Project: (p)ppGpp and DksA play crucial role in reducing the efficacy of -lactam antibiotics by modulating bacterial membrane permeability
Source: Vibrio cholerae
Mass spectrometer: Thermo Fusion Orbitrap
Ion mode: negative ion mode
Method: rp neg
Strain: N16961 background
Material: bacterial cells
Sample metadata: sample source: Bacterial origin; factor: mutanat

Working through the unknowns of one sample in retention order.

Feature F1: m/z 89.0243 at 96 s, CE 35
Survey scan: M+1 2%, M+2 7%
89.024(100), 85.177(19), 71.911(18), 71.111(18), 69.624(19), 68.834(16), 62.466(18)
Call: Composition C3H5O3-; not identified further. This scan alone may not settle the call. Much of the strong signal is not assigned to this ion.

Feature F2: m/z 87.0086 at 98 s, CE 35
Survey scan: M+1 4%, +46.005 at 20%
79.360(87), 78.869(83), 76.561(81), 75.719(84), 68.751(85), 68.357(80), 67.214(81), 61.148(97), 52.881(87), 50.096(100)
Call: Best ion formula, uncertain: C3H3O3-. This ion alone may not settle the call. Much of the strong signal is not assigned to this ion.

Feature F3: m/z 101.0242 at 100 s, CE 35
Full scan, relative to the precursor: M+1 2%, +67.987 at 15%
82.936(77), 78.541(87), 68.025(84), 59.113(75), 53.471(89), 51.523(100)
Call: Composition C4H5O3-; not identified further. This scan alone may not settle the call. Much of the strong signal is not assigned to this ion.

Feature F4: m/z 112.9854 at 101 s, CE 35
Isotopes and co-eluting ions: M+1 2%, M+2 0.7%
112.985(3) [precursor], 84.990(5) [CF3O- (loss of CO)], 68.995(100) [CF3- (loss of CO2)], 60.045(3), 55.979(3)
Call: Likely Trifluoroacetic acid, O=C(O)C(F)(F)F (C2HF3O2, [M-H]-). This scan alone may not settle the call.
Ranked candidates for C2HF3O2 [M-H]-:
  Trifluoroacetic acid, O=C(O)C(F)(F)F 0.77
  not listed 0.23

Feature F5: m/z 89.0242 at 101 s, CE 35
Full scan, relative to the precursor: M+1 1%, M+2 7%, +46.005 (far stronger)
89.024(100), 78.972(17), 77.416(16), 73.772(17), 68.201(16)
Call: Best ion formula, uncertain: C3H5O3-. This scan alone may not settle the call.

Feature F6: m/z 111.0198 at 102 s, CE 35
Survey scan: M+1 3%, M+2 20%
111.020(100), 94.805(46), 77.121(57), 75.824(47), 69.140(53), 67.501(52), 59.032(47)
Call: Best ion formula, uncertain: C4H3N2O2-. May be an in-source fragment. Much of the strong signal is not assigned to this ion.

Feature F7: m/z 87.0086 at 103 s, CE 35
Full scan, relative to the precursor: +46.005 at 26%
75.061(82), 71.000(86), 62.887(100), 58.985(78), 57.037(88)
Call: Composition C3H3O3-; not identified further. May be an in-source fragment. Much of the strong signal is not assigned to this ion.

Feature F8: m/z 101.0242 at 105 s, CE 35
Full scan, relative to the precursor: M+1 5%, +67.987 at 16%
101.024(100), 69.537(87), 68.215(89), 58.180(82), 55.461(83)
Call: Composition C4H5O3-; not identified further. This scan alone may not settle the call. Much of the strong signal is not assigned to this ion.

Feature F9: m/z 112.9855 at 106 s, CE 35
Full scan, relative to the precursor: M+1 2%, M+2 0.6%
106.581(2), 105.590(2), 91.770(3), 84.990(3), 78.729(2), 72.348(3), 71.129(2), 69.034(3), 68.995(100) [CF3- (loss of CO2)], 66.599(2), 52.617(2)
Call: Likely Trifluoroacetic acid, O=C(O)C(F)(F)F (C2HF3O2, [M-H]-). Class: Carboxylic acids and derivatives.
Ranked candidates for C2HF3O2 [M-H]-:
  Trifluoroacetic acid, O=C(O)C(F)(F)F 0.81
  not listed 0.19

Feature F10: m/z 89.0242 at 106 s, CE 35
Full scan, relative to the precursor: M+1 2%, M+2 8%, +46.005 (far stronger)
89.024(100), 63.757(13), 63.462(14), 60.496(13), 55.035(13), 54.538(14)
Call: Composition C3H5O3-; not identified further. This scan alone may not settle the call.

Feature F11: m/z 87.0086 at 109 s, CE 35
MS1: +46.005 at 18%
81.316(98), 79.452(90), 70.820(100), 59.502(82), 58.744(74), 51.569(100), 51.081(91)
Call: Composition C3H3O3-; not identified further. May be an in-source fragment. Much of the strong signal is not assigned to this ion.

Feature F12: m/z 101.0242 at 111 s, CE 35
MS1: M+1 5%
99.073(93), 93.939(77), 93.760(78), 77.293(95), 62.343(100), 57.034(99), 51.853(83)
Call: Best ion formula, uncertain: C4H5O3-. Much of the strong signal is not assigned to this ion.

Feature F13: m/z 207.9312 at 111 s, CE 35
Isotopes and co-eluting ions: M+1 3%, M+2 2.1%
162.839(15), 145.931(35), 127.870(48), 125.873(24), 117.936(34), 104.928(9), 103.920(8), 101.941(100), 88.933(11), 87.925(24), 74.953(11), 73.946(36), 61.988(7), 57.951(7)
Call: Likely inorganic or metal-containing ion.

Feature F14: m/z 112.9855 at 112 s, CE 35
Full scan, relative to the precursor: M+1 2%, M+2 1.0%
112.985(3) [precursor], 101.663(3), 95.478(2), 91.553(2), 85.786(3), 84.990(3), 72.481(2), 68.995(100) [CF3- (loss of CO2)], 55.799(2)
Call: Likely Trifluoroacetic acid, O=C(O)C(F)(F)F (C2HF3O2, [M-H]-). Class: Carboxylic acids and derivatives.
Ranked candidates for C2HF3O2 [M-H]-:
  Trifluoroacetic acid, O=C(O)C(F)(F)F 0.81
  not listed 0.19

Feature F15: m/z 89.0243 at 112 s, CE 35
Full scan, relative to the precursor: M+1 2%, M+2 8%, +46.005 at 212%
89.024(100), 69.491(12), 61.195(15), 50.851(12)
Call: Composition C3H5O3-; not identified further. This scan alone may not settle the call.

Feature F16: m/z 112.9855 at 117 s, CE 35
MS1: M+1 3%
107.968(2), 87.149(3), 80.287(3), 68.995(100) [CF3- (loss of CO2)], 56.149(2), 55.438(2), 54.945(2), 53.739(3)
Call: Likely Trifluoroacetic acid, O=C(O)C(F)(F)F (C2HF3O2, [M-H]-). This scan alone may not settle the call.
Ranked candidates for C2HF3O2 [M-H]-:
  Trifluoroacetic acid, O=C(O)C(F)(F)F 0.76
  not listed 0.24

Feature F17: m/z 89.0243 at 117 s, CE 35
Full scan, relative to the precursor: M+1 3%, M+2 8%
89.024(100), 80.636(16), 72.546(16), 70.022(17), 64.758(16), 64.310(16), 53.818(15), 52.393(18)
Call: Composition C3H5O3-; not identified further. This scan alone may not settle the call. Much of the strong signal is not assigned to this ion.

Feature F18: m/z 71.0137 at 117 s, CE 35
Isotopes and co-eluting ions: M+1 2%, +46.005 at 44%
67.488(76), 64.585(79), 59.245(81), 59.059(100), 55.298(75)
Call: Best ion formula, uncertain: C3H3O2-. May be an in-source fragment. Much of the strong signal is not assigned to this ion.

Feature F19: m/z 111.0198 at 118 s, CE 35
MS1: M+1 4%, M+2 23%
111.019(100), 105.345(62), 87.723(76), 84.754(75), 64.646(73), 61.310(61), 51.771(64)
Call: Best ion formula, uncertain: C4H3N2O2-. May be an in-source fragment. Much of the strong signal is not assigned to this ion.

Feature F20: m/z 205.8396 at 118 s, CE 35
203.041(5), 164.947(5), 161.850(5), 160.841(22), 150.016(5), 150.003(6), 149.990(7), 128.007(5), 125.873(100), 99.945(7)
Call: Likely inorganic or metal-containing ion.

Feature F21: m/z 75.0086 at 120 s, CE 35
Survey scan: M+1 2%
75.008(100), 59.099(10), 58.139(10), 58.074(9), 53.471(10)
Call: Composition C2H3O3-; not identified further. This scan alone may not settle the call.

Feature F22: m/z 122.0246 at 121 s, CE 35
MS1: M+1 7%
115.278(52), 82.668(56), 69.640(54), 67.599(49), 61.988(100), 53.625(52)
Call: Best ion formula, uncertain: C6H4NO2-. This scan alone may not settle the call. Much of the strong signal is not assigned to this ion.

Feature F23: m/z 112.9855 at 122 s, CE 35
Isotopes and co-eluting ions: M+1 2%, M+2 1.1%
80.756(3), 74.189(2), 69.301(3), 69.041(2), 69.038(3), 68.995(100) [CF3- (loss of CO2)], 56.194(2), 55.398(3), 53.482(2)
Call: [M-H]- of C2HF3O2; best candidate, uncertain: Trifluoroacetic acid, O=C(O)C(F)(F)F.
Ranked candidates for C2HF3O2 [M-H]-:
  Trifluoroacetic acid, O=C(O)C(F)(F)F 0.60
  not listed 0.40

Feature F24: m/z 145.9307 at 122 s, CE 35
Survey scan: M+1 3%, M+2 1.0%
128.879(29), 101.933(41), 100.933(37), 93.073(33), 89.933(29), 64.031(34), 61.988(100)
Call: Likely inorganic or metal-containing ion. This scan alone may not settle the call.

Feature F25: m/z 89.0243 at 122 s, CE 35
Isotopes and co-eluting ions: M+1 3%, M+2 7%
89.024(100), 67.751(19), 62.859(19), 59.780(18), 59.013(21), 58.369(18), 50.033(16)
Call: Composition C3H5O3-; not identified further. This scan alone may not settle the call.

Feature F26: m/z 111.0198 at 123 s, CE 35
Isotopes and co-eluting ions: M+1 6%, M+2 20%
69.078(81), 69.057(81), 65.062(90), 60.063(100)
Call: Best ion formula, uncertain: C4H3N2O2-. May be an in-source fragment. Much of the strong signal is not assigned to this ion.

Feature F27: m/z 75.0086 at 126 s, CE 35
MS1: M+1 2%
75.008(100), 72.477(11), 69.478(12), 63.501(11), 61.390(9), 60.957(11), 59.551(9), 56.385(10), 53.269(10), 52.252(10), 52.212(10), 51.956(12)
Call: Composition C2H3O3-; not identified further. This scan alone may not settle the call.

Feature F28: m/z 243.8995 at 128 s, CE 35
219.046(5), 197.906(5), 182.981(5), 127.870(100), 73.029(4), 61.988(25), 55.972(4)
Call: Likely inorganic or metal-containing ion. This scan alone may not settle the call. The spectrum may be mixed.

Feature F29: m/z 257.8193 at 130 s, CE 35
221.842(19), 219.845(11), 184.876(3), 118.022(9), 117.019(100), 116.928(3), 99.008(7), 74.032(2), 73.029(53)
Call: Likely inorganic or metal-containing ion. This scan alone may not settle the call.
